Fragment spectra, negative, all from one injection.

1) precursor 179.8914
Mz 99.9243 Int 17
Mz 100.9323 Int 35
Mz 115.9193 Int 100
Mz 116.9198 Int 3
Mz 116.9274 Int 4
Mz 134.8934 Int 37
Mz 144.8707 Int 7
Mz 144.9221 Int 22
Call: Likely inorganic or metal-containing ion. Estimated probability 0.80. The spectrum may be mixed. Elutes at 1.2 min. Energy setting: 21.5.

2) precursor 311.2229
Mz 102.8924 Int 1
Mz 139.1115 Int 4
Mz 171.1018 Int 22 [C9H15O3-]
Mz 183.0119 Int 1
Mz 185.1178 Int 2 [C10H17O3-]
Mz 201.1127 Int 5 [C10H17O4-]
Mz 275.2020 Int 4 [C18H27O2- (2 H2O lost)]
Mz 293.2123 Int 9 [C18H29O3- (H2O lost)]
Mz 311.2229 Int 100 [C18H31O4- precursor]
Call: C18H31O4-; most likely C18H32O4 as [M-H]-. No structure assigned. Estimated probability 0.98. The spectrum may be mixed. Elutes at 1.3 min. Energy setting: 21.5.
Structure candidates for C18H32O4 [M-H]-, most likely first: CCCCCC1OC1CC1OC1CCCCCCCC(=O)O 18% | not listed 82%

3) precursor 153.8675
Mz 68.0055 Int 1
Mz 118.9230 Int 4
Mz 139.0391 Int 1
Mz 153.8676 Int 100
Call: Likely inorganic or metal-containing ion. A better scan would help confirm this. Estimated probability 0.78. Elutes at 1.2 min. Energy setting: 21.5.

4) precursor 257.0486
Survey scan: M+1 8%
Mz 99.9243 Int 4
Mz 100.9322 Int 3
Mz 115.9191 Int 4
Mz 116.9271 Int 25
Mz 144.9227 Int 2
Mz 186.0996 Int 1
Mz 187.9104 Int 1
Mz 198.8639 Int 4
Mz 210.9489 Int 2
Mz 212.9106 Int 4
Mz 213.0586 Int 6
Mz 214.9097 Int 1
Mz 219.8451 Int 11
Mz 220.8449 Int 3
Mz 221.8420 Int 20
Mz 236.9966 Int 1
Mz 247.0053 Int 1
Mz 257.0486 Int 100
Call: Likely inorganic or metal-containing ion. Estimated probability 0.80. Elutes at 1.3 min. Energy setting: 21.5.

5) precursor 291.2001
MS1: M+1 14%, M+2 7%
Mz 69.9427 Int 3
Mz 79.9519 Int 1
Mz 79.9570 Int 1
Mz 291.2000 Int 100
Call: Ion formula C15H31O3S-; adduct and structure open. A better scan would help confirm this. Elutes at 1.2 min. Energy setting: 21.5.

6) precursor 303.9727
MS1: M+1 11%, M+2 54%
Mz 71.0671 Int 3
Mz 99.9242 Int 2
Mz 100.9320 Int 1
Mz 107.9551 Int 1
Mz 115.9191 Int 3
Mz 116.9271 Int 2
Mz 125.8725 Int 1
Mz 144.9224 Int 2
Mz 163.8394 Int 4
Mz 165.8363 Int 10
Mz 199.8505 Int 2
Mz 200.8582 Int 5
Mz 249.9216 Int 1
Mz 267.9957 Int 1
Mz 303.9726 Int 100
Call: Likely inorganic or metal-containing ion. Estimated probability 0.80. Elutes at 1.2 min. Energy setting: 21.5.

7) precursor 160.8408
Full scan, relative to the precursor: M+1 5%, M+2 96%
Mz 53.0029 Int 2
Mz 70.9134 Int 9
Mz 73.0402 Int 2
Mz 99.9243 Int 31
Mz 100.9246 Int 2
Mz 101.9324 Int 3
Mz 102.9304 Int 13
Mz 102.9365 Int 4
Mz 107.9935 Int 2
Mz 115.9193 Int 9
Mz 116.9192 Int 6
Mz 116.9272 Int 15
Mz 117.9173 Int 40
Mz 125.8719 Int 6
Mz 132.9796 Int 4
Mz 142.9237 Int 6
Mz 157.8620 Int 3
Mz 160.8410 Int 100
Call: Likely inorganic or metal-containing ion. Estimated probability 0.80. Elutes at 1.2 min. Energy setting: 21.5.

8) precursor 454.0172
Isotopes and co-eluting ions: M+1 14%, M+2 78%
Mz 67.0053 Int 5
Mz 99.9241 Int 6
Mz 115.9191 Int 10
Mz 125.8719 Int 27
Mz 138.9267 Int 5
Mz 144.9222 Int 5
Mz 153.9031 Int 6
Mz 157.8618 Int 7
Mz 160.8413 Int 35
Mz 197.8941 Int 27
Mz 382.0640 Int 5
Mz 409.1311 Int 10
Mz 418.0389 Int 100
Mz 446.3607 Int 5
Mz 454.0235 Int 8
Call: Likely inorganic or metal-containing ion. Estimated probability 0.80. Elutes at 1.3 min. Energy setting: 21.5.

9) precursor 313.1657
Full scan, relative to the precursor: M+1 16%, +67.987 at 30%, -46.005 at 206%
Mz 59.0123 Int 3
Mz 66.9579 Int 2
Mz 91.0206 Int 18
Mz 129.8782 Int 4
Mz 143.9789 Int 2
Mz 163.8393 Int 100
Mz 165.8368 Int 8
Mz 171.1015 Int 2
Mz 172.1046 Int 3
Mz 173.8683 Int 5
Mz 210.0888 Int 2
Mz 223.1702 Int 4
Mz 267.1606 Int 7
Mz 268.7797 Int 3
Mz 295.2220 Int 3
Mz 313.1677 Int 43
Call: Best ion formula, uncertain: C16H25O6-. Some main peaks are unassigned, so the spectrum may be mixed. Elutes at 1.2 min. Energy setting: 21.5.

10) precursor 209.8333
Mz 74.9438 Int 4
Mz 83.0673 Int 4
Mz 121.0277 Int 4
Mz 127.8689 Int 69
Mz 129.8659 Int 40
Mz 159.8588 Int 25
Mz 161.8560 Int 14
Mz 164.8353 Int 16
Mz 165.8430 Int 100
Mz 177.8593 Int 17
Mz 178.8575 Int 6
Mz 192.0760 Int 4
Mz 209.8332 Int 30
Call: Likely inorganic or metal-containing ion. Estimated probability 0.80. Elutes at 1.2 min. Energy setting: 21.5.

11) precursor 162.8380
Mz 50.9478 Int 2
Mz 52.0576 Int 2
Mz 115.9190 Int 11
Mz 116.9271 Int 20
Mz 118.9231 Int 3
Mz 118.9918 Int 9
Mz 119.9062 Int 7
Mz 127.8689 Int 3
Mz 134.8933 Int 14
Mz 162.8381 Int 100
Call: Likely inorganic or metal-containing ion. Estimated probability 0.80. Elutes at 1.2 min. Energy setting: 21.5.

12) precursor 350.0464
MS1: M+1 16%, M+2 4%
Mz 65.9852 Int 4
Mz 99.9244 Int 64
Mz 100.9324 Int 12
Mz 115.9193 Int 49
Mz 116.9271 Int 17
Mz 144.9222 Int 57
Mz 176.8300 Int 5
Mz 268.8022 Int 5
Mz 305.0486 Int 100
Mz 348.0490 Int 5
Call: Likely inorganic or metal-containing ion. Estimated probability 0.80. Elutes at 1.3 min. Energy setting: 21.5.

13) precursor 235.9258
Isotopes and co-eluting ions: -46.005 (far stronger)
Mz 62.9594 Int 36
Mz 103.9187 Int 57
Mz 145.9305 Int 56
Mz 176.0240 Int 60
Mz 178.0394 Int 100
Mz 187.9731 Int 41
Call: Likely inorganic or metal-containing ion. A better scan would help confirm this. Estimated probability 0.78. Elutes at 1.3 min. Energy setting: 21.5.

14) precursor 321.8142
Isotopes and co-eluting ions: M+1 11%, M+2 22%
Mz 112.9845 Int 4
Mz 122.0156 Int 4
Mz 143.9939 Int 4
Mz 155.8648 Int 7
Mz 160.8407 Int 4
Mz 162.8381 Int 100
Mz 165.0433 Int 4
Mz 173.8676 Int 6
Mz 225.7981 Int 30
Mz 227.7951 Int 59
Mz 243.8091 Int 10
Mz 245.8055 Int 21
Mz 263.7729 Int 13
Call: Likely inorganic or metal-containing ion. Estimated probability 0.80. Elutes at 1.2 min. Energy setting: 21.5.

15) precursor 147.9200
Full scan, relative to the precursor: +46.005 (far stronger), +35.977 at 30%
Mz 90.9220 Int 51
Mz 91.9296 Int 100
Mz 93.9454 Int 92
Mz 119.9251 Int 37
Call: Likely inorganic or metal-containing ion. Estimated probability 0.80. Elutes at 1.3 min. Energy setting: 21.5.

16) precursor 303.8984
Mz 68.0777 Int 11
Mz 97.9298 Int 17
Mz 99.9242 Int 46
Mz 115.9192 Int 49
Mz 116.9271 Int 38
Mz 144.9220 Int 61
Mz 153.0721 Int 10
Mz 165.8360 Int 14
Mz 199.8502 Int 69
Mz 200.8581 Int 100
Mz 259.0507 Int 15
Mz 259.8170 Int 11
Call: Likely inorganic or metal-containing ion. Estimated probability 0.80. The spectrum may be mixed. Elutes at 1.3 min. Energy setting: 21.5.

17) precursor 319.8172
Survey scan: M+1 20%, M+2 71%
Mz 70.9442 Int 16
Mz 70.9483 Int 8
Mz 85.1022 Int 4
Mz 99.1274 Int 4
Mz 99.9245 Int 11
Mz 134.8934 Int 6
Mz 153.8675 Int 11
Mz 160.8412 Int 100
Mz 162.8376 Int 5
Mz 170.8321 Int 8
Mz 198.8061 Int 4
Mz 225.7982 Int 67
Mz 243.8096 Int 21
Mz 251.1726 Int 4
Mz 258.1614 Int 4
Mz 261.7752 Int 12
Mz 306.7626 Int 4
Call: Likely inorganic or metal-containing ion. Estimated probability 0.80. Elutes at 1.2 min. Energy setting: 21.5.

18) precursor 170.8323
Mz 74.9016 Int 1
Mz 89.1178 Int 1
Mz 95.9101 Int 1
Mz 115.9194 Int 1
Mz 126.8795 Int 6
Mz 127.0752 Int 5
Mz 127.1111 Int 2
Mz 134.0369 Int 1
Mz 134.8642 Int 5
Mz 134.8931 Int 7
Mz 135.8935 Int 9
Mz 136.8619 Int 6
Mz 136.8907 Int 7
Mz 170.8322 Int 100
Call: Likely inorganic or metal-containing ion. Estimated probability 0.80. Elutes at 1.2 min. Energy setting: 21.5.

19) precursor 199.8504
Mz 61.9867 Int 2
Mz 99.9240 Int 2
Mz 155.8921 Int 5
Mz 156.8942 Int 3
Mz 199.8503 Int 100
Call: Likely inorganic or metal-containing ion. Estimated probability 0.65. Elutes at 1.3 min. Energy setting: 21.5.

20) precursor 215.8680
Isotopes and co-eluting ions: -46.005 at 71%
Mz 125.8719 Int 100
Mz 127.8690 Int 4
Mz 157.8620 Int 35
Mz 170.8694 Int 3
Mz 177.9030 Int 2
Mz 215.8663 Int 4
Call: Likely inorganic or metal-containing ion. Estimated probability 0.80. Elutes at 1.2 min. Energy setting: 21.5.

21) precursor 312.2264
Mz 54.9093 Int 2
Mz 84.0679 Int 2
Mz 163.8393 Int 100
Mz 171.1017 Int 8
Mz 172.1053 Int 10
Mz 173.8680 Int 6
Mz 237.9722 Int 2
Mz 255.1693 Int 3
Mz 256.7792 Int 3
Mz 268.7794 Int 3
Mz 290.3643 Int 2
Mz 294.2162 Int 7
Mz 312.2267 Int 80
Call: Best ion formula, uncertain: C18H31O4-. The selected precursor is its M+1 isotope peak. The spectrum may be mixed. Elutes at 1.3 min. Energy setting: 21.5.

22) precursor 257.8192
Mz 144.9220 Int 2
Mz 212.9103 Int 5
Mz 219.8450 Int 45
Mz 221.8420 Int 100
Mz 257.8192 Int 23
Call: Likely inorganic or metal-containing ion. Estimated probability 0.80. Elutes at 1.2 min. Energy setting: 21.5.

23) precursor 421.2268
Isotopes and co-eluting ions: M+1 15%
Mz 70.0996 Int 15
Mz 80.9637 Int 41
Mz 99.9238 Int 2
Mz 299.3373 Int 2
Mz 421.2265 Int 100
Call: Best ion formula, uncertain: C20H37O7S-. Elutes at 1.3 min. Energy setting: 21.5.

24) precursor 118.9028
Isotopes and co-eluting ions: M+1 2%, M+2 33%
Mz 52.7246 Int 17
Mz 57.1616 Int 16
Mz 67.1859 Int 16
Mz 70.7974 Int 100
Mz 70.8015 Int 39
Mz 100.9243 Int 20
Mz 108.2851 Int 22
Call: Likely inorganic or metal-containing ion. A better scan would help confirm this. Estimated probability 0.78. Elutes at 1.3 min. Energy setting: 21.5.

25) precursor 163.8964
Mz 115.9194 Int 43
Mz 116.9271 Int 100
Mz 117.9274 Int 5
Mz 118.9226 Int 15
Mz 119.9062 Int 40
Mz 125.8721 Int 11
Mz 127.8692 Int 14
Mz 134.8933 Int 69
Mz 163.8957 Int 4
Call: Likely inorganic or metal-containing ion. Estimated probability 0.80. The spectrum may be mixed. Elutes at 1.2 min. Energy setting: 21.5.

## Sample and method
Organism or sample type: Solanum lycopersicum
MS platform: Thermo Q Exactive Plus Orbitrap
Study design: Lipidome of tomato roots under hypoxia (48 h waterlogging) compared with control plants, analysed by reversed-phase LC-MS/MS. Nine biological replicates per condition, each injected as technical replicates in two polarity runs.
Treatment: control (no waterlogging)
Material: roots
Method: C30 reversed phase, negative mode
Extract: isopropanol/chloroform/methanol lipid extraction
Strain: Moneymaker
Dataset: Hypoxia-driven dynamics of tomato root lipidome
